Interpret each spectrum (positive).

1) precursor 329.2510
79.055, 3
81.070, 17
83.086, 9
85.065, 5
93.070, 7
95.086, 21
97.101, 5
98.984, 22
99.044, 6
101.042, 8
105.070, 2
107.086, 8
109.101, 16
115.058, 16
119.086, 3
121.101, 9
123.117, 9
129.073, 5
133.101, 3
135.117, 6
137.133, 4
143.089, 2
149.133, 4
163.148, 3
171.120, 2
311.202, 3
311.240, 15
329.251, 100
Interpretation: Precursor loses H2O to 311.240. By mass alone: 137.133 C10H17+, 123.117 C9H15+, 121.101 C9H13+, 119.086 C9H11+, 109.101 C8H13+, 107.086 C8H11+, 105.070 C8H9+, 99.044 C5H7O2+, 97.101 C7H13+, 95.086 C7H11+, 93.070 C7H9+, 85.065 C5H9O+, 83.086 C6H11+, 81.070 C6H9+, 79.055 C6H7+. Retention time: 10.2 min.

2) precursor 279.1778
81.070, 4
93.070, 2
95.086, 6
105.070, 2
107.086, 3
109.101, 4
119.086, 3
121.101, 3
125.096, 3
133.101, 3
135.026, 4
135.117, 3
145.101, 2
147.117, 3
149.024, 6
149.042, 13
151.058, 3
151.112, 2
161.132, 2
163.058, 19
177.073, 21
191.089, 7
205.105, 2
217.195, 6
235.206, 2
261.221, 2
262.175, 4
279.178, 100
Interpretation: Best ion formula, uncertain: C17H27OS+. Retention time: 10.5 min.
Peak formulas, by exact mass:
- 279.178 C17H27OS+ (precursor)
- 262.175 C17H26S+•
- 235.206 C16H27O+ (CS lost)
- 217.195 C16H25+ (CH2OS lost)
- 205.105 C13H17S+ (C4H10O lost)
- 191.089 C12H15S+ (C5H12O lost)
- 177.073 C11H13S+ (C6H14O lost)
- 163.058 C10H11S+ (C7H16O lost)
- 161.132 C12H17+ (C5H10OS lost)
- 151.112 C10H15O+ (C7H12S lost)
- 151.058 C9H11S+ (C8H16O lost)
- 149.042 C9H9S+ (C8H18O lost)
- 147.117 C11H15+ (C6H12OS lost)
- 145.101 C11H13+ (C6H14OS lost)
- 135.117 C10H15+ (C7H12OS lost)
- 135.026 C8H7S+ (C9H20O lost)
- 133.101 C10H13+ (C7H14OS lost)
- 125.096 C8H13O+ (C9H14S lost)
- 121.101 C9H13+ (C8H14OS lost)
- 119.086 C9H11+ (C8H16OS lost)
- 109.101 C8H13+ (C9H14OS lost)
- 107.086 C8H11+ (C9H16OS lost)
- 105.070 C8H9+ (C9H18OS lost)
- 95.086 C7H11+ (C10H16OS lost)
- 93.070 C7H9+ (C10H18OS lost)
- 81.070 C6H9+ (C11H18OS lost)

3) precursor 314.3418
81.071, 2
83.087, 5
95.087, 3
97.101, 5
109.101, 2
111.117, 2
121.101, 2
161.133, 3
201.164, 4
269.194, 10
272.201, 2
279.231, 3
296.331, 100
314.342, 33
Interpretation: A weak lead: SPB 20:0;O, C20H43NO, [M+H]+. Retention time: 10.2 min.
Peak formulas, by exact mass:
- 314.342 C20H44NO+ (precursor)
- 296.331 C20H42N+ (H2O lost)
- 97.101 C7H13+

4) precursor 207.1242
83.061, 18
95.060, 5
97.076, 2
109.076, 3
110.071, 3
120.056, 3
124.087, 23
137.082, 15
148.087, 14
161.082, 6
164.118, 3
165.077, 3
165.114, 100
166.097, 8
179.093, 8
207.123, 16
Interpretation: Likely formula C10H14N4O ([M+H]+, ion C10H15N4O+). Retention time: 12.3 min.
Peak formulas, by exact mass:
- 207.123 C10H15N4O+ (precursor)
- 179.093 C8H11N4O+ (C2H4 lost)
- 166.097 C8H12N3O+ (C2H3N lost)
- 165.114 C8H13N4+ (C2H2O lost)
- 161.082 C8H9N4+ (C2H6O lost)
- 148.087 C8H10N3+ (C2H5NO lost)
- 137.082 C6H9N4+ (C4H6O lost)
- 124.087 C6H10N3+ (C4H5NO lost)
- 95.060 C5H7N2+ (C5H8N2O lost)
- 83.061 C4H7N2+ (C6H8N2O lost)

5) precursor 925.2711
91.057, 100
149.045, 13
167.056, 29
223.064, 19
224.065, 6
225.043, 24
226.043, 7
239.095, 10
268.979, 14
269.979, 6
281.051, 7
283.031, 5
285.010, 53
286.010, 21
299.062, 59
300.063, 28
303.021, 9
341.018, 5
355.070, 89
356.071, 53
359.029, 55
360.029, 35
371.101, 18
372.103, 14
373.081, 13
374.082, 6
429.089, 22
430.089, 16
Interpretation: Reads as siloxane background ion. Retention time: 11.8 min.

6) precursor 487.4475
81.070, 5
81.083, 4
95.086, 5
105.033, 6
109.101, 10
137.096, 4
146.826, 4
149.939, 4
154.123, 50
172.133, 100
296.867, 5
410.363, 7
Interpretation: Tentative formulas, best first: C28H59N2O4+ 0.74. Assuming C28H59N2O4+: fragments: 410.363 C25H48NO3+, 172.133 C9H18NO2+, 154.123 C9H16NO+, 137.096 C9H13O+, 109.101 C8H13+, 105.033 C7H5O+, 95.086 C7H11+, 81.070 C6H9+. Retention time: 11.5 min.

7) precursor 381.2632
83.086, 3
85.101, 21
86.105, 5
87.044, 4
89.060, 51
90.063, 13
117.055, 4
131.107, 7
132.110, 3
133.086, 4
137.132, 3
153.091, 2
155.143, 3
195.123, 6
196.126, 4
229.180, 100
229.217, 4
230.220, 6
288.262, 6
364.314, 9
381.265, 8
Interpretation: Likely formula C22H36O5 ([M+H]+, ion C22H37O5+). A better scan would help confirm this. Retention time: 10.9 min.
Peak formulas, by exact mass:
- 381.265 C22H37O5+ (precursor)
- 229.180 C13H25O3+ (C9H12O2 lost)
- 195.123 C8H19O5+ (C14H18 lost)
- 131.107 C7H15O2+
- 85.101 C6H13+

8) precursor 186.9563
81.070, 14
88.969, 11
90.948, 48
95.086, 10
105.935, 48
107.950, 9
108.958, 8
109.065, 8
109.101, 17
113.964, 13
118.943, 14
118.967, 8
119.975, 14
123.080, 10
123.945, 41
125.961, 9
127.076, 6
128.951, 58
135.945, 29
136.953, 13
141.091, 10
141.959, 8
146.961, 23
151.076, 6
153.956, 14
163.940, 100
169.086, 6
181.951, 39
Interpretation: Reads as inorganic or metal-containing ion. Retention time: 14.4 min.

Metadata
Source given for the study: environmental samples
Mass spectrometer: Q Exactive
Study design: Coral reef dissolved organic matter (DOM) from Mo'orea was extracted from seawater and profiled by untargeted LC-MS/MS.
Setting: coral reef, Mo'orea
Method: Q Exactive LC-MS/MS, PPL extract
Material: seawater DOM (PPL extract)
Data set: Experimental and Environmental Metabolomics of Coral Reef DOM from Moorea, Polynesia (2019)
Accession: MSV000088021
